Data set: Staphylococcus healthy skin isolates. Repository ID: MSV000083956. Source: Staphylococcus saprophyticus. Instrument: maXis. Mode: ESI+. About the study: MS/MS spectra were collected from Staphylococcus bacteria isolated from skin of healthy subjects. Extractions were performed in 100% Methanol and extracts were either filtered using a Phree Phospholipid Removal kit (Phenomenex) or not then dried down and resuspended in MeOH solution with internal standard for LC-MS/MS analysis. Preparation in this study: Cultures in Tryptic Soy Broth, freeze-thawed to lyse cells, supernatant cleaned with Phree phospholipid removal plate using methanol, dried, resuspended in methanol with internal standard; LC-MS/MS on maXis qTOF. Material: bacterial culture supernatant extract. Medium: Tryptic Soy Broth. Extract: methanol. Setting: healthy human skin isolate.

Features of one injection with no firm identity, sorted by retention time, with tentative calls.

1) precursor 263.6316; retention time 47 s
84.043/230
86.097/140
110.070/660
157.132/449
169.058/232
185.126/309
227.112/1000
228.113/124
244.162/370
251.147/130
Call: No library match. No formula scored well.

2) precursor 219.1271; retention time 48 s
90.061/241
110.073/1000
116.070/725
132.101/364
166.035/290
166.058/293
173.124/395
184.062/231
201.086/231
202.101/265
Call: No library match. No formula scored well. Losses from the precursor: NH3 to 202.101.

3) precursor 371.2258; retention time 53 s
110.070/23 "C5H8N3+"
129.102/75 "C6H13N2O+"
130.083/34
147.082/13
147.110/66
187.105/23
188.068/24
197.127/180 "C10H17N2O2+"
260.195/18 "C12H26N3O3+"
371.227/1000 "precursor"
Call: Likely formula C17H30N4O5 ([M+H]+, ion C17H31N4O5+). A better scan would help confirm this. Confidence 0.77.
Possible structures for C17H30N4O5 [M+H]+ (probability): 0.10 Pyroglutamylisoleucyllysine, CCC(C)C(NC(=O)C1CCC(=O)N1)C(=O)NC(CCCCN)C(=O)O | 0.09 PyroGlu-Leu-Lys, CC(C)CC(NC(=O)C1CCC(=O)N1)C(=O)NC(CCCCN)C(=O)O | 0.81 none of these

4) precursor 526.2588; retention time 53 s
110.071/147 "C5H8N3+"
209.096/60 "C15H13O+"
227.112/501
228.116/80
244.162/133
299.098/101 "C11H15N4O6+"
341.214/284
523.226/62
524.231/82
526.258/1000 "precursor"
Call: [M+H]+ of C22H35N7O8; a weak lead is CC(C)CC(NC(=O)CNC(=O)C(N)CCC(=O)O)C(=O)NC(Cc1cnc[nH]1)C(=O)NC(C)C(=O)O or something close to it. Class: Polypeptides. A better scan would help confirm this. Confidence 0.51.
Possible structures for C22H35N7O8 [M+H]+ (probability): 0.22 CC(C)CC(NC(=O)CNC(=O)C(N)CCC(=O)O)C(=O)NC(Cc1cnc[nH]1)C(=O)NC(C)C(=O)O | 0.03 CCC(C)C(NC(=O)CNC(=O)C(N)CCC(=O)O)C(=O)NC(Cc1cnc[nH]1)C(=O)NC(C)C(=O)O (in silico) | 0.75 none of these

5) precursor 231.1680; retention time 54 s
86.096/244 "C5H12N+"
87.100/33
116.070/57 "C5H10NO2+"
117.069/20 "C9H9+"
118.084/39 "C5H12NO2+"
185.121/10
185.164/64 "C10H21N2O+ (CH2O2 lost)"
212.108/9
229.149/11
231.168/1000 "precursor"
Call: Likely formula C11H22N2O3 ([M+H]+, ion C11H23N2O3+). Class: Carboxylic acids and derivatives. Confidence 0.97.
Possible structures for C11H22N2O3 [M+H]+ (probability): 0.30 CCCCNCC(=O)NC(C(=O)O)C(C)C | 0.12 Leucylvaline, CC(C)CC(N)C(=O)NC(C(=O)O)C(C)C | 0.07 H-Ile-Val-OH, CCC(C)C(N)C(=O)NC(C(=O)O)C(C)C | 0.04 Valylleucine, CC(C)CC(NC(=O)C(N)C(C)C)C(=O)O | 0.47 none of these

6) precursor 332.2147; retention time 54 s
185.163/460 "C10H21N2O+"
199.178/123
201.085/119 "C8H13N2O4+"
213.157/1000
214.158/88
215.138/101 "C10H19N2O3+"
227.174/175 "C12H23N2O2+"
243.133/207 "C11H19N2O4+ (C4H11NO lost)"
314.206/154 "C15H28N3O4+ (H2O lost)"
332.217/241 "precursor"
Call: Likely formula C15H29N3O5 ([M+H]+, ion C15H30N3O5+). A better scan would help confirm this. Confidence 0.92.

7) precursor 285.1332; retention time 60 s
110.071/106 "C5H8N3+"
116.070/463 "C5H10NO2+"
127.085/112 "C6H11N2O+"
143.117/69
155.081/140 "C7H11N2O2+"
171.112/151
212.116/109 "C13H14N3+ (C2H3NO2 lost)"
229.151/126
257.133/56
285.132/1000 "precursor"
Call: [M+H]+ of C15H16N4O2; a weak lead is CYCLO(-HIS-PHE), O=C1NC(Cc2cnc[nH]2)C(=O)NC1Cc1ccccc1 or something close to it. Confidence 0.58.
Possible structures (probability): 0.58 CYCLO(-HIS-PHE), O=C1NC(Cc2cnc[nH]2)C(=O)NC1Cc1ccccc1 as [M+H]+ | 0.03 Phe-his, NC(Cc1ccccc1)C(=O)NC(Cc1cnc[nH]1)C(=O)O as [M+H-H2O]+ | 0.39 none of these

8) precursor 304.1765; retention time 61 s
116.069/97
129.104/98
173.090/185
188.068/102
203.136/155
213.160/300
245.127/446 "C14H17N2O2+ (CH5N3 lost)"
285.173/108
302.207/165
304.176/1000 "precursor"
Call: [M+H]+ of C15H21N5O2; a weak lead is N=C(N)NCCCC1NC(=O)C(Cc2ccccc2)NC1=O or something close to it. A better scan would help confirm this. Confidence 0.58.
Possible structures for C15H21N5O2 [M+H]+ (probability): 0.58 N=C(N)NCCCC1NC(=O)C(Cc2ccccc2)NC1=O | 0.42 none of these

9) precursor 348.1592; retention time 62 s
116.069/1000 "C5H10NO2+"
118.086/278 "C5H12NO2+"
157.094/275
183.111/173 "C9H15N2O2+"
201.119/182
205.098/714 "C11H13N2O2+"
229.116/231 "C10H17N2O4+"
233.094/473
244.128/115 "C10H18N3O4+"
328.185/126
Call: Tentative composition C14H26N3O5S+. Confidence 0.59.
Possible structures for C14H25N3O5S [M+H]+ (probability): 0.14 Thr-Met-Pro, CSCCC(NC(=O)C(N)C(C)O)C(=O)N1CCCC1C(=O)O | 0.86 none of these

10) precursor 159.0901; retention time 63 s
114.086/14
130.045/14
130.061/10
132.081/117 "C9H10N+ (HCN lost)"
142.070/11
142.823/5
143.056/10
159.090/1000 "precursor"
Call: Tentatively 1,5-Naphthalenediamine, Nc1cccc2c(N)cccc12 (C10H10N2, [M+H]+). Confidence 0.51.
Possible structures for C10H10N2 [M+H]+ (probability): 0.51 1,5-Naphthalenediamine, Nc1cccc2c(N)cccc12 | 0.03 5,6,7,8-tetrahydroisoquinoline-5-carbonitrile, N#CC1CCCc2cnccc21 | 0.46 none of these

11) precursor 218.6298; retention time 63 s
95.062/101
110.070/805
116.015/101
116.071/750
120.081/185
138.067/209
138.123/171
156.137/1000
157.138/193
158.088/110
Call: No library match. No formula scored well.

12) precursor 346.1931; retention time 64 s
86.096/263 "C5H12N+"
116.070/245 "C5H10NO2+"
118.085/649 "C5H12NO2+"
183.111/376 "C9H15N2O2+"
201.120/836
211.106/248 "C10H15N2O3+"
229.116/1000 "C10H17N2O4+"
233.093/226 "C12H13N2O3+"
328.181/484
346.195/495
Call: [M+H]+ of C15H27N3O6; a weak lead is Glu-Val-Val, CC(C)C(NC(=O)C(NC(=O)C(N)CCC(=O)O)C(C)C)C(=O)O or something close to it. Confidence 0.51.
Possible structures for C15H27N3O6 [M+H]+ (probability): 0.36 Glu-Val-Val, CC(C)C(NC(=O)C(NC(=O)C(N)CCC(=O)O)C(C)C)C(=O)O | 0.64 none of these

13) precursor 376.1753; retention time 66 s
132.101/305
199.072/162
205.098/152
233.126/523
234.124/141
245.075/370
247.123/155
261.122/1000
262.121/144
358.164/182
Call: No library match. No formula scored well. Losses from the precursor: H2O to 358.164.

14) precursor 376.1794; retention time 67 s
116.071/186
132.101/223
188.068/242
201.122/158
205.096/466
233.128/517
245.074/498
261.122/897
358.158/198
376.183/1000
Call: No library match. No formula scored well. Small ions: 116.071 C5H10NO2+.

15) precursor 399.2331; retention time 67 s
116.071/42 "C5H10NO2+"
158.092/54 "C6H12N3O2+"
175.116/77
188.069/229
197.123/55 "C5H17N4O4+"
205.092/220 "C6H13N4O4+"
206.097/46
230.111/31 "C9H16N3O4+"
382.191/33
399.233/1000 "precursor"
Call: Tentative composition C17H31N6O5+. This spectrum alone may not be enough to confirm it. Confidence 0.56.
